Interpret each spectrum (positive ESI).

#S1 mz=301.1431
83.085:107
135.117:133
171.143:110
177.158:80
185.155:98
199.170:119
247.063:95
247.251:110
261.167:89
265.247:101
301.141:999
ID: Best ion formula, uncertain: C16H22NaO4+. A better scan would help confirm this. Eluted at 4.7 min.

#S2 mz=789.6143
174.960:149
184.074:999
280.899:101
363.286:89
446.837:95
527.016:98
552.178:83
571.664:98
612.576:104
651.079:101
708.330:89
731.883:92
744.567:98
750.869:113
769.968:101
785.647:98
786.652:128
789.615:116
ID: Best ion formula, uncertain: C43H86N2O8P+. Eluted at 4.9 min.

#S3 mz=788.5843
83.018:74
86.099:48
125.002:89
184.075:999
185.073:94
249.034:57
328.294:50
345.189:48
474.024:48
487.340:79 = C23H52O8P+
502.736:50
591.584:52
647.637:63
651.209:44
711.976:48
744.288:61
785.597:59
785.652:103
ID: Best ion formula, uncertain: C43H83NO9P+. Eluted at 5.0 min.

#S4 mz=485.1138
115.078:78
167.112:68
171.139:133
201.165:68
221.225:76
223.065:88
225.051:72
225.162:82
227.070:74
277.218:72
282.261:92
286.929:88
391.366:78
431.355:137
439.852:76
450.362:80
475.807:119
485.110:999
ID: Best ion formula, uncertain: C23H21F3N2NaO3S+. Another ion of the same compound would help confirm this. Eluted at 5.1 min.

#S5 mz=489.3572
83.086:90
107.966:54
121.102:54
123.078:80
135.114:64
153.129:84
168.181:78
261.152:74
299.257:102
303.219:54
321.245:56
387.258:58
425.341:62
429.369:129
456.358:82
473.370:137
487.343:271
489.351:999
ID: The ion is C30H49O5+. A better scan would help confirm this. Eluted at 5.1 min.

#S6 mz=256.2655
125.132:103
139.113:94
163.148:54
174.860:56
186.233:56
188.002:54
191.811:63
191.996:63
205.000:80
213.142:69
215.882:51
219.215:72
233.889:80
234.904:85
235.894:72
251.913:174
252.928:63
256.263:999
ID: Best ion formula, uncertain: C16H34NO+. A better scan would help confirm this. Eluted at 5.2 min.

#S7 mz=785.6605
86.097:45 = C5H12N+
125.002:84
184.075:999
185.080:194
247.905:45
302.895:43
323.269:59
333.128:45
360.843:43
407.151:64
453.154:48
470.129:51
519.487:51
521.339:57
525.243:46
709.803:46
710.123:45
785.666:127
ID: Likely formula C45H89N2O6P ([M+H]+, ion C45H90N2O6P+). Class: Sphingolipids. Eluted at 5.2 min.

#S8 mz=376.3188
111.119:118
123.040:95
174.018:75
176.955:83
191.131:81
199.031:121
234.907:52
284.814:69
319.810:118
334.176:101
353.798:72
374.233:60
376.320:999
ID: Best ion formula, uncertain: C24H42NO2+. A better scan would help confirm this. Eluted at 5.3 min.

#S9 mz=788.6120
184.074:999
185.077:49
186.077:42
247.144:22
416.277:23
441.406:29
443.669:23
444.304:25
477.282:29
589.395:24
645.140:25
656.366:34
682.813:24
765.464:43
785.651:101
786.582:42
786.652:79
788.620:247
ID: Likely the lipid PC 36:1 (C44H86NO8P, [M+H]+). Eluted at 5.3 min.

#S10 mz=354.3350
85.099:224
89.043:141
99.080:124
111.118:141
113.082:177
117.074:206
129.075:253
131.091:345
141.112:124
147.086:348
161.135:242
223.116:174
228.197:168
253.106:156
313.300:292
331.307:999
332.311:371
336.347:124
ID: Best ion formula, uncertain: C22H44NO2+. A better scan would help confirm this. Some main peaks are unassigned, so the spectrum may be mixed. Eluted at 5.3 min.

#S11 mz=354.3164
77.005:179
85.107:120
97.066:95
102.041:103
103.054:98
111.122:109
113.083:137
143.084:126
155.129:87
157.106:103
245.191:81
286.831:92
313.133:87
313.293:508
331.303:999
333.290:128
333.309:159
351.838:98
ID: Not annotated. Eluted at 5.4 min.

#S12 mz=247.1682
124.088:999
125.088:111
163.075:90 = C10H11O2+ loss of C6H12
176.126:114
189.096:134
203.139:65
206.140:98
212.148:83
217.881:54
232.873:67
247.167:204 = C16H23O2+ (precursor)
ID: Best ion formula, uncertain: C16H23O2+. Eluted at 5.4 min.

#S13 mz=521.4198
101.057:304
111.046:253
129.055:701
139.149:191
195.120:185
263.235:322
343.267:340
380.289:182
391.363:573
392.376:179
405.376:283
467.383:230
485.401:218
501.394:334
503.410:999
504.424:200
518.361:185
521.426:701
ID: Best ion formula, uncertain: C32H57O5+. A better scan would help confirm this. Eluted at 5.4 min.

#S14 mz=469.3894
97.100:90 = C7H13+
103.039:88 = C4H7O3+
136.118:99
147.117:97 = C11H15+
171.143:149
245.185:90
328.920:92
349.348:133 = C24H45O+
367.357:189 = C24H47O2+
403.362:149 = C27H47O2+ loss of CH6O3
405.390:106
407.354:106 = C26H47O3+ loss of C2H6O2
415.360:999 = C28H47O2+ loss of 3 H2O
416.362:241
432.366:95
433.363:734 = C28H49O3+ loss of 2 H2O
434.370:274
469.386:112 = C28H53O5+ (precursor)
ID: Best ion formula, uncertain: C28H53O5+. Eluted at 5.4 min.

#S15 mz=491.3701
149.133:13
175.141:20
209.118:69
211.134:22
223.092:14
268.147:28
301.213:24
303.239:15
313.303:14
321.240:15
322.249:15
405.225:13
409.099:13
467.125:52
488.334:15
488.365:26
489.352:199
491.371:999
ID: Best ion formula, uncertain: C30H51O5+. A better scan would help confirm this. Eluted at 5.4 min.

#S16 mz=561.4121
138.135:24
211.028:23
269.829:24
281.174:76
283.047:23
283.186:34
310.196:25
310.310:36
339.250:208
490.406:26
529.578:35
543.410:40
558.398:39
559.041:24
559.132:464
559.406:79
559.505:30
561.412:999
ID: Best ion formula, uncertain: C32H58NaO6+. A better scan would help confirm this. Eluted at 5.4 min.

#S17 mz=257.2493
81.070:72 = C6H9+
84.091:97
85.102:239 = C6H13+
89.060:252
97.103:92 = C7H13+
103.074:174 = C5H11O2+
113.134:75 = C8H17+
115.969:122
131.108:194 = C7H15O2+
135.114:70
141.984:107
173.154:82 = C10H21O2+ loss of C6H12
175.042:87
201.182:85
203.074:95
206.183:127
234.909:145
257.248:999 = C16H33O2+ (precursor)
ID: Likely formula C16H32O2 ([M+H]+, ion C16H33O2+). Eluted at 5.4 min.
Candidates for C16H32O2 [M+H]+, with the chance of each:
- Methyl pentadecanoate, CCCCCCCCCCCCCCC(=O)OC: 13%
- Palmitic acid, CCCCCCCCCCCCCCCC(=O)O: 4%
- Ethyl myristate, CCCCCCCCCCCCCC(=O)OCC: 4%
- other: 79%

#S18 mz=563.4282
80.947:29
196.056:34
247.165:95 = C14H24NaO2+
249.184:26
267.274:28
299.315:37
310.310:45
338.352:23
339.251:490
340.256:153
352.727:21
397.150:25
525.306:37
526.310:52
539.287:26
561.122:43
561.411:80
563.430:999 = C32H60NaO6+ (precursor)
ID: Likely formula C32H60O6 ([M+Na]+, ion C32H60NaO6+). A better scan would help confirm this. Eluted at 5.5 min.

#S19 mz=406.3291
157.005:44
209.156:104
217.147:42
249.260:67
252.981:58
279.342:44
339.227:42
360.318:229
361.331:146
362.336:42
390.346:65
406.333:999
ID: Best ion formula, uncertain: C25H44NO3+. A better scan would help confirm this. Eluted at 5.5 min.

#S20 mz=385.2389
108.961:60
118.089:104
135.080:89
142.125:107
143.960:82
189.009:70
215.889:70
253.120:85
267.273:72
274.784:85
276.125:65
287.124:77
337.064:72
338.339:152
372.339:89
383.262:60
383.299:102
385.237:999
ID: Best ion formula, uncertain: C22H34NaO4+. A better scan would help confirm this. Eluted at 5.6 min.

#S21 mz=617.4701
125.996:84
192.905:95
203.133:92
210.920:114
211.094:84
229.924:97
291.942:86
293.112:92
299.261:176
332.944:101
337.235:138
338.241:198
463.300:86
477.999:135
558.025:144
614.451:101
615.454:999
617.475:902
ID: Best ion formula, uncertain: C36H66NaO6+. A better scan would help confirm this. Eluted at 5.7 min.

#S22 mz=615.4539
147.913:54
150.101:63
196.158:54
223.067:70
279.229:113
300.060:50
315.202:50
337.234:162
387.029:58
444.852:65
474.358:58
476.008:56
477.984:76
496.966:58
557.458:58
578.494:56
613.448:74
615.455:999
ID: Best ion formula, uncertain: C36H64NaO6+. A better scan would help confirm this. Eluted at 5.7 min.

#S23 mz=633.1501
97.065:38 = C6H9O+
147.121:27
217.048:24
267.003:38
282.049:27
296.899:27
332.822:24
344.019:24
355.070:97
357.065:64
359.064:38 = C14H15O11+
371.099:53
373.098:70
374.107:27
431.089:30
446.120:32
529.332:24
633.149:999 = C27H30NaO16+ (precursor)
ID: Best ion formula, uncertain: C27H30NaO16+. Another ion of the same compound would help confirm this. Eluted at 5.7 min.

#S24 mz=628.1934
147.068:69
223.064:478
224.065:194
267.001:109
281.059:162
285.009:84 = C7H9O12+
299.071:178 = C20H11O3+
300.063:85
331.107:191
355.070:351
356.072:90
357.072:231
358.074:87
359.034:84
371.103:999
372.103:311
373.107:81
375.098:76
ID: Best ion formula, uncertain: C27H34NO16+. A better scan would help confirm this. Eluted at 5.7 min.

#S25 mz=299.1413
90.978:82
133.089:71
181.086:77 = C10H13O3+
196.105:50
210.098:71
211.097:67
212.123:67
225.103:118 = C14H13N2O+ loss of C3H6O2
227.118:86 = C14H15N2O+ loss of C3H4O2
236.112:60
240.129:136
242.104:69
255.156:82
271.147:392 = C16H19N2O2+ loss of CO
272.151:77
283.174:75
284.115:73
299.141:999 = C17H19N2O3+ (precursor)
ID: Best ion formula, uncertain: C17H19N2O3+. A better scan would help confirm this. Eluted at 5.8 min.

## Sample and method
Organism: Homo sapiens
MS platform: maXis
Preparation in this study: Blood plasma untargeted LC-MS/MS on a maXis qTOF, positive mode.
Clinical group: before antibiotics
Time: 360 min after dosing
Treatment: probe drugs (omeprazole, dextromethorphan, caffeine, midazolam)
Method: LC-MS/MS positive mode maXis
Material: blood plasma
Study: INN - Drug Metabolism Blood
Keywords: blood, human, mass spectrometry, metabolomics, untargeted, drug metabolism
